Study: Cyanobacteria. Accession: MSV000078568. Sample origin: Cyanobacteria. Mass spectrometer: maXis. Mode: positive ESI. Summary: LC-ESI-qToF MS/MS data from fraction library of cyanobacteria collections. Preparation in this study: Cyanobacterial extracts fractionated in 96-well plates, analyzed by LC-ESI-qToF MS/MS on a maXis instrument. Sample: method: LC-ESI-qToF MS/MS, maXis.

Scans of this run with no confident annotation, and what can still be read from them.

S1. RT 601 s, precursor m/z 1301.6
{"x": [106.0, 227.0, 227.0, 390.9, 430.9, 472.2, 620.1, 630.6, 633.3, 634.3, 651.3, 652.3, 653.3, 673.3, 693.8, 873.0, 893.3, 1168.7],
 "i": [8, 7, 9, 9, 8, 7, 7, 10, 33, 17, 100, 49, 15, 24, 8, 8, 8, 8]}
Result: Ion formula probably C76H85N8O12+. Another ion of the same compound would help confirm this.

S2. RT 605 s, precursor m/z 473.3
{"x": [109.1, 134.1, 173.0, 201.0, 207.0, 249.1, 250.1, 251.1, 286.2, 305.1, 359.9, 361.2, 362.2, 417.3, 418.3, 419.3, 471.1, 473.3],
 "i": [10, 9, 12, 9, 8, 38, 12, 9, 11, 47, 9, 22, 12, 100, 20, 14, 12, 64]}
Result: Likely formula C29H45O3P ([M+H]+, ion C29H46O3P+). A better scan would help confirm this. Confidence 0.85.
Possible structures for C29H45O3P [M+H]+ (probability): 20% CC(C)(C)c1ccc(OP(C)(=O)Oc2ccc(C(C)(C)C)cc2C(C)(C)C)c(C(C)(C)C)c1; 11% bis(2,4-ditert-butylphenyl) methyl phosphite, COP(Oc1ccc(C(C)(C)C)cc1C(C)(C)C)Oc1ccc(C(C)(C)C)cc1C(C)(C)C; 9% Cc1cc(C(C)(C)C)c(OP(O)Oc2ccc(C(C)(C)C)cc2C(C)(C)C)c(C(C)(C)C)c1; 60% something else

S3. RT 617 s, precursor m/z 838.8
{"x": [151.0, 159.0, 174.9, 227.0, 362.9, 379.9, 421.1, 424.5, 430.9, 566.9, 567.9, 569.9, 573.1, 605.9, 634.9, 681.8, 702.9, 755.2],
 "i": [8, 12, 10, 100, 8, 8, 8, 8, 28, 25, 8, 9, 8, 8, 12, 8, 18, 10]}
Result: Reads as salt cluster ion (C12H8O20F6Na11+). A better scan would help confirm this. Confidence 0.91.

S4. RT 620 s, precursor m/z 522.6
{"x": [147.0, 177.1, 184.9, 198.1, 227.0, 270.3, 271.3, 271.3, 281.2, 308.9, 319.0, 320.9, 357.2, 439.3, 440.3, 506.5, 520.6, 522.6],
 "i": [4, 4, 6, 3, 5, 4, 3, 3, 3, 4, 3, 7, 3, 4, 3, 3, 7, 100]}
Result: Ion formula probably C36H76N+. A better scan would help confirm this.

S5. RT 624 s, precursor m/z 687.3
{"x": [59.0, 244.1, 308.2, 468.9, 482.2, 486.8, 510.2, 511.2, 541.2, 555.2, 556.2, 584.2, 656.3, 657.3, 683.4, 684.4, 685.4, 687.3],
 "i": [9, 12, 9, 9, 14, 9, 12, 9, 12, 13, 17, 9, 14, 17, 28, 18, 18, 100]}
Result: Ion formula probably C39H44N4NaO6+. Another ion of the same compound would help confirm this. Confidence 0.53.

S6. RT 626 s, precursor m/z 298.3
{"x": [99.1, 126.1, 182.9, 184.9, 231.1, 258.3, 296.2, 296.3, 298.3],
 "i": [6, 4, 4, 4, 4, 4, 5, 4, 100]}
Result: Ion formula probably C19H40NO+. A better scan would help confirm this.

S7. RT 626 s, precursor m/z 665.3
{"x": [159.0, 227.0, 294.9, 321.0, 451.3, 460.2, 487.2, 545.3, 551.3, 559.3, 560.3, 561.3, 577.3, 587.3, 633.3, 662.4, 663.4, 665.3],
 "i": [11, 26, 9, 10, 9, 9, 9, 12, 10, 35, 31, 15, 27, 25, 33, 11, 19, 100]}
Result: Likely formula C39H44N4O6 ([M+H]+, ion C39H45N4O6+). A better scan would help confirm this. Confidence 0.82.

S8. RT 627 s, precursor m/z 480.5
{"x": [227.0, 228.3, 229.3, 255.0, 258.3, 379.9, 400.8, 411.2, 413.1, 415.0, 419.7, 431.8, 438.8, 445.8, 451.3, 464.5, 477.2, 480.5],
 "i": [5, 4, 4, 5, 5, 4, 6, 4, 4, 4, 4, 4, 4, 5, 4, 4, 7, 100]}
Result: Ion formula probably C33H70N+. A better scan would help confirm this.
